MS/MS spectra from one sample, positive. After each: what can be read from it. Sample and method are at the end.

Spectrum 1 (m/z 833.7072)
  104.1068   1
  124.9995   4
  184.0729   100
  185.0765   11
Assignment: Likely formula C47H97N2O7P ([M+H]+, ion C47H98N2O7P+). (p = 0.89). Retention 61.2 min.
Fragment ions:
184.0729: C5H15NO4P+

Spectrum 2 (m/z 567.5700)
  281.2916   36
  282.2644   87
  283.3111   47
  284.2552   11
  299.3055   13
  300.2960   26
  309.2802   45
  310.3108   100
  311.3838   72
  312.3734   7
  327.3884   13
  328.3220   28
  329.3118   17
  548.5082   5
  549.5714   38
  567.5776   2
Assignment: Ion formula probably C36H73N2O2+. The selected precursor is its M+2 isotope peak. Retention 59.9 min.

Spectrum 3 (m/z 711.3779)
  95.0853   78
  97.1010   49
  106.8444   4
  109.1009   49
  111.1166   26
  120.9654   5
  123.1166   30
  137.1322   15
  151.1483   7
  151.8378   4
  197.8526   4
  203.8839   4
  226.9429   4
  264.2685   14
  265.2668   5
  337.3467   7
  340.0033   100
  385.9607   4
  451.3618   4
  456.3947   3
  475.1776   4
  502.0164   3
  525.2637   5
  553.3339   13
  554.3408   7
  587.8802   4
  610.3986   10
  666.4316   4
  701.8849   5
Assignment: By mass alone: 151.1483 C11H19+, 137.1322 C10H17+, 123.1166 C9H15+, 111.1166 C8H15+, 109.1009 C8H13+, 97.1010 C7H13+, 95.0853 C7H11+. No confident formula. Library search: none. Retention 60.5 min.

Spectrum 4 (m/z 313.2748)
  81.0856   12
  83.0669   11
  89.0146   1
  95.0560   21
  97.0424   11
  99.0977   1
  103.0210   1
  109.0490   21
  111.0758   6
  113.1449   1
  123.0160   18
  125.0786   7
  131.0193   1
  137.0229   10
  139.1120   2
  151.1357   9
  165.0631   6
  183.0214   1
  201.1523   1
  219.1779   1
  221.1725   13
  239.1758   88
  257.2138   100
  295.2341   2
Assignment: Precursor loses C4H8 to 257.2138. By mass alone: 109.0490 C3H9O4+. No confident formula. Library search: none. Retention 60.7 min.

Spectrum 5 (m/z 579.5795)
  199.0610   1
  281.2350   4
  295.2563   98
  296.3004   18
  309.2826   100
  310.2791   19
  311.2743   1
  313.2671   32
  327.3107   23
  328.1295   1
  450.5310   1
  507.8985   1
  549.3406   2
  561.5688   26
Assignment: Ion formula C37H75N2O2+; adduct and structure open. This scan alone may not settle the call. Some main peaks are unassigned, so the spectrum may be mixed. Retention 60.9 min.

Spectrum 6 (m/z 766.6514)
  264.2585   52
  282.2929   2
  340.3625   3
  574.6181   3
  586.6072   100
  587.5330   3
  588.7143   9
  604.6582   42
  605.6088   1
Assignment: Ion formula C46H88NO7+; adduct and structure open. This scan alone may not settle the call. Retention 60.9 min.

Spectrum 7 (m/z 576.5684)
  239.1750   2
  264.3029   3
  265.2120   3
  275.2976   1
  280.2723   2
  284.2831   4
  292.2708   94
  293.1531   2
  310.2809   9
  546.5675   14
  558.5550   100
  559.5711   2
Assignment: Reads as inorganic or metal-containing ion. (p = 0.80). Retention 61.2 min.

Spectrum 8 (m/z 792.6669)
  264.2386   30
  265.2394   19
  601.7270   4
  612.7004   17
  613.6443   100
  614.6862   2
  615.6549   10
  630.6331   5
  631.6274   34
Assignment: Ion formula C48H90NO7+; adduct and structure open. This scan alone may not settle the call. Retention 60.8 min.

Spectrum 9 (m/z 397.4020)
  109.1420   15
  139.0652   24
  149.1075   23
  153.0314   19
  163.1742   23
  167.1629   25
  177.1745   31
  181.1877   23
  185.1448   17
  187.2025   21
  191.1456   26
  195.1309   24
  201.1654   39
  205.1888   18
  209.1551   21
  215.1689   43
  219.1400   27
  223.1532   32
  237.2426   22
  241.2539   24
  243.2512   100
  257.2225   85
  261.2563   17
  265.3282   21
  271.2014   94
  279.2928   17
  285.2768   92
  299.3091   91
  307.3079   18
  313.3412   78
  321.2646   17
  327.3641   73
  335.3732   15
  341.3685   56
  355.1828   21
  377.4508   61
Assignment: Ion formula probably C26H53O2+. Some main peaks are unassigned, so the spectrum may be mixed. Retention 60.9 min.

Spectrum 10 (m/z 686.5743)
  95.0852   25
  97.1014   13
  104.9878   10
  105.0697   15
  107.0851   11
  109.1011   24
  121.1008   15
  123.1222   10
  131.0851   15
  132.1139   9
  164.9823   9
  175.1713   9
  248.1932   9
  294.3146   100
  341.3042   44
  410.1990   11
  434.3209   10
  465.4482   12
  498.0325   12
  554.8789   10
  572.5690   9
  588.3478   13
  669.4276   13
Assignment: By mass alone: 131.0851 C10H11+, 121.1008 C9H13+, 109.1011 C8H13+, 107.0851 C8H11+, 105.0697 C8H9+, 97.1014 C7H13+, 95.0852 C7H11+. No confident formula. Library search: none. Retention 60.7 min.

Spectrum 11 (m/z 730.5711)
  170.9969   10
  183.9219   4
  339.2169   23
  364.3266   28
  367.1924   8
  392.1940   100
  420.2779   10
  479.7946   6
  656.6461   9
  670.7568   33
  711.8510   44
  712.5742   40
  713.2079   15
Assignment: Ion formula C41H81NO7P+; adduct and structure open. This scan alone may not settle the call. Retention 60.4 min.

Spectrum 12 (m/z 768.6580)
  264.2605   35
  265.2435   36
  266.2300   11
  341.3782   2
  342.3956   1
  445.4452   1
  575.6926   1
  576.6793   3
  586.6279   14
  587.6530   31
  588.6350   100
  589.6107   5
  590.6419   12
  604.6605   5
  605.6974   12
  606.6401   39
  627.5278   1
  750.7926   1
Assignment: Ion formula probably C46H88NO7+. The selected precursor is its M+2 isotope peak. Retention 61.1 min.

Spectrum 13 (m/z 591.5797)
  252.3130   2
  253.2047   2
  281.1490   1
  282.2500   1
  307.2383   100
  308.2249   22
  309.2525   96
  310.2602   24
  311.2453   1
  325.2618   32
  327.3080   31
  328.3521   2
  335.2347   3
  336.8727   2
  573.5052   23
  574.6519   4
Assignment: Ion formula C38H75N2O2+; adduct and structure open. This scan alone may not settle the call. Retention 60.5 min.

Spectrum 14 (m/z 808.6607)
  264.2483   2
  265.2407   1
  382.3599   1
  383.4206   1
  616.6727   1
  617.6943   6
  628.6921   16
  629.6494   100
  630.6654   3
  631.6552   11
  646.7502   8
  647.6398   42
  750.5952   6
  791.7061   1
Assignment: Ion formula C48H90NO8+; adduct and structure open. This scan alone may not settle the call. Retention 60.0 min.

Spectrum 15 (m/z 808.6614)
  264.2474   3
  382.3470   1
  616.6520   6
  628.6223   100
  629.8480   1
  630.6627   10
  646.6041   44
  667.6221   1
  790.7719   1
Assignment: Likely formula C48H89NO8 ([M+H]+, ion C48H90NO8+). Likely class: Sphingolipids. This scan alone may not settle the call. (p = 0.90). Retention 60.1 min.
Fragment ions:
628.6223: C39H82NO4+
646.6041: C46H78O+•

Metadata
Species: Mus musculus
MS platform: LTQ Orbitrap Velos
Study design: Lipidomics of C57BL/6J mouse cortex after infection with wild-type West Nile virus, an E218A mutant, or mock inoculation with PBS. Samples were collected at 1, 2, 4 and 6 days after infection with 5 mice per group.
Extract: MPLEx chloroform/methanol, lipid phase
Time: 6 days
Treatment: mock (PBS)
Strain: C57BL/6J
Material: brain cortex
Method: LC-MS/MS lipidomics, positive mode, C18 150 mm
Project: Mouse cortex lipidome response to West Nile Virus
